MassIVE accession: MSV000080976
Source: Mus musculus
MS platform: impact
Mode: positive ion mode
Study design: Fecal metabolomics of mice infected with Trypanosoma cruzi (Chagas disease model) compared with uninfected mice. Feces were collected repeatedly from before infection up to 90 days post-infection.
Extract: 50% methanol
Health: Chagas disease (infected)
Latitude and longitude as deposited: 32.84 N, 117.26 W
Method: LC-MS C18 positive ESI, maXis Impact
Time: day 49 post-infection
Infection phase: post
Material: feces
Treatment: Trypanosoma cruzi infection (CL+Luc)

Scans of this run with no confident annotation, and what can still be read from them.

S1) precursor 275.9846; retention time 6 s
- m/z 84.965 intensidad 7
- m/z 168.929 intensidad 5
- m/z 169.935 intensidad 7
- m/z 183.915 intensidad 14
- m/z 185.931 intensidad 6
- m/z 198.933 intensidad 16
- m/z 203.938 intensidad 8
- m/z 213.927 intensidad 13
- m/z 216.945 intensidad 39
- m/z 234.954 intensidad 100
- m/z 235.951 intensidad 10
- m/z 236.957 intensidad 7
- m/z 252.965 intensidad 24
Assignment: Reads as inorganic or metal-containing ion. Estimated probability 0.80.

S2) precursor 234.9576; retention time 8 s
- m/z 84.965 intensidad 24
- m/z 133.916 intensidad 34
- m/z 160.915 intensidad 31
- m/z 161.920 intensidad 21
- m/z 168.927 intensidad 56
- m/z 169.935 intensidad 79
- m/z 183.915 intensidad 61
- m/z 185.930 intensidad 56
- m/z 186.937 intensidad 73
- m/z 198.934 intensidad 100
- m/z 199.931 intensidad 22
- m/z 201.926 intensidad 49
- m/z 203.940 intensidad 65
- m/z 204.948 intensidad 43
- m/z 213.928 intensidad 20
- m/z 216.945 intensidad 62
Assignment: Reads as inorganic or metal-containing ion. Estimated probability 0.80.

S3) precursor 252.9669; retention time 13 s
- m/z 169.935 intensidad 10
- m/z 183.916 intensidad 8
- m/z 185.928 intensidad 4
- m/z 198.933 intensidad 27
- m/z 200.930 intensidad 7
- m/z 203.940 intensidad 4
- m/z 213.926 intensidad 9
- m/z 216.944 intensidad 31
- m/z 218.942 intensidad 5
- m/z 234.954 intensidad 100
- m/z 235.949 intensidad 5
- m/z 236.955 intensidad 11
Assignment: Reads as inorganic or metal-containing ion. Estimated probability 0.80.

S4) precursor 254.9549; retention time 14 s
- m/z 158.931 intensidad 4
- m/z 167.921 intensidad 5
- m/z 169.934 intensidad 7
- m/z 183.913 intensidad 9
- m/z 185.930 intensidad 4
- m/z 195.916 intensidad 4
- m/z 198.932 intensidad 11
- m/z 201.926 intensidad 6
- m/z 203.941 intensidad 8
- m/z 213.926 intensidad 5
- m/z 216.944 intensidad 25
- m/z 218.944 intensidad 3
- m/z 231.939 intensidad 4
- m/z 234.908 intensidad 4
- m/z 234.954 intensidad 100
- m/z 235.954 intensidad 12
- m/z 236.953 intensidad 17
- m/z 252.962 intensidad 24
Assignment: Reads as inorganic or metal-containing ion. Estimated probability 0.80.

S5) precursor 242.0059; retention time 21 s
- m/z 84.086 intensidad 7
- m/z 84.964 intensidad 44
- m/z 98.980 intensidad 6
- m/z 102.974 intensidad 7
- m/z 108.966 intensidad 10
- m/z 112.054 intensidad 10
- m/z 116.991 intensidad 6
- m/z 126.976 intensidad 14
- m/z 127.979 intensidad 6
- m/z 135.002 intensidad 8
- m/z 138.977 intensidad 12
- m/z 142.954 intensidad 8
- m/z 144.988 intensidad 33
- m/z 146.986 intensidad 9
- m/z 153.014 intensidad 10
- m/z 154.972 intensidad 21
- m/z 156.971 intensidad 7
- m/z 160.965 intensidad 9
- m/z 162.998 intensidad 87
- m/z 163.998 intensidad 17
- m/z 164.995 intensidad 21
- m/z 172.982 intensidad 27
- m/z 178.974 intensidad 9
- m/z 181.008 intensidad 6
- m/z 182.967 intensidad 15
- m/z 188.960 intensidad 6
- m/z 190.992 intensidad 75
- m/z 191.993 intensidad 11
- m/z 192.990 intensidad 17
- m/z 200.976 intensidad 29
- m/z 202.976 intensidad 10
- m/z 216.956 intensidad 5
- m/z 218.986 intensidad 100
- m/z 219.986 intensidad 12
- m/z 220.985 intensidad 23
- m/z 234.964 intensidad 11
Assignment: Reads as inorganic or metal-containing ion. Estimated probability 0.80.

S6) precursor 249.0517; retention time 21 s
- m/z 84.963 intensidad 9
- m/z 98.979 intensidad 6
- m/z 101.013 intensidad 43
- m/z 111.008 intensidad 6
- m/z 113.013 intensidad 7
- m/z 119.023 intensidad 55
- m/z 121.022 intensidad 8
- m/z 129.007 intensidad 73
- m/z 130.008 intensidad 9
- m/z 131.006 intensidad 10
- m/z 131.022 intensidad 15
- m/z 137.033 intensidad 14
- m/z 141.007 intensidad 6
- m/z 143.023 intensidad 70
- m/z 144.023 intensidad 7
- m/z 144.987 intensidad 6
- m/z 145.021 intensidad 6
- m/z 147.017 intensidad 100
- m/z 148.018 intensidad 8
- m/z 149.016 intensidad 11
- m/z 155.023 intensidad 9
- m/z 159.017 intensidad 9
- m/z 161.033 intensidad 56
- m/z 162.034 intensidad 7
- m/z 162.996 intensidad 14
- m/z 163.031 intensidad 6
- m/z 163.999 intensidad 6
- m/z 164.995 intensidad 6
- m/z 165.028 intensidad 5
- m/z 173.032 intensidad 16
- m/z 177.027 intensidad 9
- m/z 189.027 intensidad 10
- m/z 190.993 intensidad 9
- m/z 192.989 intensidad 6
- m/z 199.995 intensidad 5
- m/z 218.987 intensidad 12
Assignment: Likely calcium adduct ion: CaC11H14N2Cl+. Estimated probability 0.58.

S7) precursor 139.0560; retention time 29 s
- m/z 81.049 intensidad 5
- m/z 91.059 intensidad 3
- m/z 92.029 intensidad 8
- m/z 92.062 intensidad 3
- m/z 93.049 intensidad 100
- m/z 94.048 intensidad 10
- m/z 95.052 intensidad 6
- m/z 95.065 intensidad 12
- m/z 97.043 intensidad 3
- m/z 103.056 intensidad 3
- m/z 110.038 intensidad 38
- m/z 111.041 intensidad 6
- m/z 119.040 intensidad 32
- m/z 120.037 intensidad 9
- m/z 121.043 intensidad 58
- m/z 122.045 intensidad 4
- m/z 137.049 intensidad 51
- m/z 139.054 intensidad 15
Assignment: Neutral losses: CO2 to 95.065, CH2O2 to 93.049. No confident formula. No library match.

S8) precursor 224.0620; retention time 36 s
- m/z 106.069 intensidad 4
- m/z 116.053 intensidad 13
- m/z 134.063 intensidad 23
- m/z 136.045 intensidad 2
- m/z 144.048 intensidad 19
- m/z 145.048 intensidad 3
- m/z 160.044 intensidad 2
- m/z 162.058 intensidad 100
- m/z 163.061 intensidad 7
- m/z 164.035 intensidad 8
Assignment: No confident formula. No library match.

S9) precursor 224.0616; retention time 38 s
- m/z 89.043 intensidad 2
- m/z 106.069 intensidad 4
- m/z 116.053 intensidad 12 C5H10NS+
- m/z 134.064 intensidad 25 C5H12NOS+ loss of C2H2O4
- m/z 136.041 intensidad 2
- m/z 144.048 intensidad 17 C6H10NOS+ loss of CH4O4
- m/z 162.058 intensidad 100 C6H12NO2S+ loss of CH2O3
- m/z 163.063 intensidad 7
- m/z 164.038 intensidad 7 C5H10NO3S+ loss of C2H4O2
Assignment: Ion formula probably C7H14NO5S+. This ion alone may not settle the call. Estimated probability 0.60.

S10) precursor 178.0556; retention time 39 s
- m/z 70.072 intensidad 18
- m/z 81.038 intensidad 11
- m/z 84.962 intensidad 5
- m/z 91.060 intensidad 7 C4H11S+ loss of C2HNO3
- m/z 104.054 intensidad 15 C4H10NS+ loss of C2H2O3
- m/z 106.033 intensidad 9 C3H8NOS+ loss of C3H4O2
- m/z 108.050 intensidad 8 C3H10NOS+ loss of C3H2O2
- m/z 109.033 intensidad 6 C3H9O2S+ loss of C3H3NO
- m/z 113.075 intensidad 7
- m/z 131.008 intensidad 9
- m/z 132.049 intensidad 28 C5H10NOS+ loss of CH2O2
- m/z 134.947 intensidad 6
- m/z 150.059 intensidad 100 C5H12NO2S+ loss of CO
- m/z 151.061 intensidad 14
- m/z 152.961 intensidad 6
- m/z 154.943 intensidad 6
- m/z 154.989 intensidad 12
- m/z 158.970 intensidad 6
- m/z 160.082 intensidad 6
- m/z 162.058 intensidad 18
- m/z 170.965 intensidad 10
- m/z 173.003 intensidad 8
- m/z 174.986 intensidad 7
- m/z 178.053 intensidad 10 precursor
Assignment: Ion C6H12NO3S+, likely [M+H]+ of C6H11NO3S; structure open. Estimated probability 0.88.
Chance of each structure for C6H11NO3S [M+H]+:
- N-formyl-l-methionine, CSCCC(NC=O)C(=O)O (25%)
- 2-[formyl(methyl)amino]-4-sulfanylbutanoic acid, CN(C=O)C(CCS)C(=O)O (4%)
- something else (71%)

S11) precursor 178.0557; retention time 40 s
- m/z 70.071 intensidad 22
- m/z 81.039 intensidad 14
- m/z 84.086 intensidad 6
- m/z 84.965 intensidad 6
- m/z 95.054 intensidad 5
- m/z 98.981 intensidad 6
- m/z 104.056 intensidad 13
- m/z 106.031 intensidad 12 C3H8NOS+ loss of C3H4O2
- m/z 116.054 intensidad 5 C5H10NS+ loss of CH2O3
- m/z 116.935 intensidad 5
- m/z 119.025 intensidad 5
- m/z 132.049 intensidad 30 C5H10NOS+ loss of CH2O2
- m/z 133.054 intensidad 6
- m/z 134.066 intensidad 8
- m/z 136.042 intensidad 5 C4H10NO2S+ loss of C2H2O
- m/z 136.979 intensidad 5
- m/z 140.963 intensidad 7
- m/z 146.975 intensidad 5
- m/z 148.042 intensidad 5 C5H10NO2S+ loss of CH2O
- m/z 150.059 intensidad 100 C5H12NO2S+ loss of CO
- m/z 151.062 intensidad 5
- m/z 154.990 intensidad 14
- m/z 158.972 intensidad 6
- m/z 160.053 intensidad 8
- m/z 160.081 intensidad 4
- m/z 162.058 intensidad 11
- m/z 173.002 intensidad 7
Assignment: Ion C6H12NO3S+, likely [M+H]+ of C6H11NO3S; structure open. A better scan would help confirm this. Estimated probability 0.84.
Chance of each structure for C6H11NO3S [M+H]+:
- N-formyl-l-methionine, CSCCC(NC=O)C(=O)O (24%)
- 2-[formyl(methyl)amino]-4-sulfanylbutanoic acid, CN(C=O)C(CCS)C(=O)O (4%)
- something else (72%)

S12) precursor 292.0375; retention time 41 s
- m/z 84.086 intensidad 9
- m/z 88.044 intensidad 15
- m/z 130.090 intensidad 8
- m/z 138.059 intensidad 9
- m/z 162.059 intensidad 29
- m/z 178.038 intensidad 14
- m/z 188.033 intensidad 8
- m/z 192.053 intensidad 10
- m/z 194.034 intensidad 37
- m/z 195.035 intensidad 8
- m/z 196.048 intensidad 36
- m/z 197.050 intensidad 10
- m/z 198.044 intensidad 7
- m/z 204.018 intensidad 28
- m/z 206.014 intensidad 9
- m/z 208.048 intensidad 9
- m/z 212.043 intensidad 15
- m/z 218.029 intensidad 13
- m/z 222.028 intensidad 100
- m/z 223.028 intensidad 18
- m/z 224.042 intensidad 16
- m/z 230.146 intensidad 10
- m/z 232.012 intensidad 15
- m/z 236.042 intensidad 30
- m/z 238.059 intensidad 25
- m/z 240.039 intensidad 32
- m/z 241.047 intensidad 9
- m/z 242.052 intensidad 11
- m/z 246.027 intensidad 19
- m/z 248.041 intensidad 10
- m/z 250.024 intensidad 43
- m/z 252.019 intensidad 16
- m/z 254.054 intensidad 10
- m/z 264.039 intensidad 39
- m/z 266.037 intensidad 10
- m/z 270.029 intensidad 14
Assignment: Reads as metal adduct ion. Estimated probability 0.74.

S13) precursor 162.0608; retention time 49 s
- m/z 79.059 intensidad 19
- m/z 82.012 intensidad 6
- m/z 89.043 intensidad 63 C4H9S+ loss of C2H3NO2
- m/z 91.059 intensidad 12 C4H11S+ loss of C2HNO2
- m/z 93.074 intensidad 6
- m/z 95.053 intensidad 11
- m/z 100.021 intensidad 7 C4H6NS+ loss of C2H6O2
- m/z 103.046 intensidad 12
- m/z 103.058 intensidad 16 C5H11S+ loss of CHNO2
- m/z 104.054 intensidad 23 C4H10NS+ loss of C2H2O2
- m/z 105.049 intensidad 44
- m/z 106.069 intensidad 28 C4H12NS+ loss of C2O2
- m/z 107.054 intensidad 26 C4H11OS+ loss of C2HNO
- m/z 109.027 intensidad 8
- m/z 115.055 intensidad 6
- m/z 116.054 intensidad 100 C5H10NS+ loss of CH2O2
- m/z 117.038 intensidad 11 C5H9OS+ loss of CH3NO
- m/z 117.059 intensidad 29
- m/z 120.083 intensidad 9
- m/z 128.964 intensidad 6
- m/z 132.050 intensidad 13 C5H10NOS+ loss of CH2O
- m/z 133.056 intensidad 36
- m/z 134.064 intensidad 77 C5H12NOS+ loss of CO
- m/z 135.068 intensidad 7
- m/z 139.032 intensidad 6
- m/z 144.049 intensidad 57 C6H10NOS+ loss of H2O
- m/z 159.035 intensidad 6
- m/z 160.081 intensidad 8
- m/z 162.058 intensidad 74 precursor
Assignment: Ion C6H12NO2S+, likely [M+H]+ of C6H11NO2S; structure open. Estimated probability 0.85.

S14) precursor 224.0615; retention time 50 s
- m/z 106.070 intensidad 4 C4H12NS+
- m/z 107.053 intensidad 2
- m/z 116.053 intensidad 12 C5H10NS+
- m/z 134.064 intensidad 22 C5H12NOS+ loss of C2H2O4
- m/z 144.048 intensidad 19 C6H10NOS+ loss of CH4O4
- m/z 162.058 intensidad 100 C6H12NO2S+ loss of CH2O3
- m/z 163.062 intensidad 7
- m/z 164.037 intensidad 8 C5H10NO3S+ loss of C2H4O2
Assignment: Ion formula probably C7H14NO5S+. This ion alone may not settle the call. Estimated probability 0.51.

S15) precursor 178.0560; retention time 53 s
- m/z 79.061 intensidad 3
- m/z 80.055 intensidad 3
- m/z 81.039 intensidad 13
- m/z 89.043 intensidad 3
- m/z 90.952 intensidad 3
- m/z 91.022 intensidad 5 C3H7OS+ loss of C3H5NO2
- m/z 104.054 intensidad 16 C4H10NS+ loss of C2H2O3
- m/z 105.054 intensidad 4
- m/z 106.033 intensidad 15 C3H8NOS+ loss of C3H4O2
- m/z 108.048 intensidad 3
- m/z 109.031 intensidad 6 C3H9O2S+ loss of C3H3NO
- m/z 115.058 intensidad 11
- m/z 116.054 intensidad 8 C5H10NS+ loss of CH2O3
- m/z 117.061 intensidad 7
- m/z 124.044 intensidad 2
- m/z 127.042 intensidad 3
- m/z 131.080 intensidad 2
- m/z 132.048 intensidad 24 C5H10NOS+ loss of CH2O2
- m/z 132.085 intensidad 6
- m/z 133.056 intensidad 9
- m/z 134.064 intensidad 8 C5H12NOS+ loss of CO2
- m/z 136.043 intensidad 9 C4H10NO2S+ loss of C2H2O
- m/z 140.962 intensidad 3
- m/z 142.073 intensidad 3
- m/z 143.052 intensidad 3
- m/z 144.046 intensidad 3
- m/z 150.059 intensidad 100 C5H12NO2S+ loss of CO
- m/z 151.062 intensidad 3
- m/z 152.037 intensidad 3
- m/z 158.972 intensidad 7
- m/z 159.072 intensidad 8
- m/z 160.054 intensidad 5
- m/z 160.080 intensidad 28
- m/z 161.080 intensidad 4
- m/z 162.059 intensidad 10
- m/z 178.053 intensidad 6 precursor
Assignment: Ion C6H12NO3S+, likely [M+H]+ of C6H11NO3S; structure open. Estimated probability 0.87.
Chance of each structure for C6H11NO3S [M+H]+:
- N-formyl-l-methionine, CSCCC(NC=O)C(=O)O (11%)
- 2-acetamido-4-sulfanylbutanoic acid, CC(=O)NC(CCS)C(=O)O (7%)
- something else (82%)
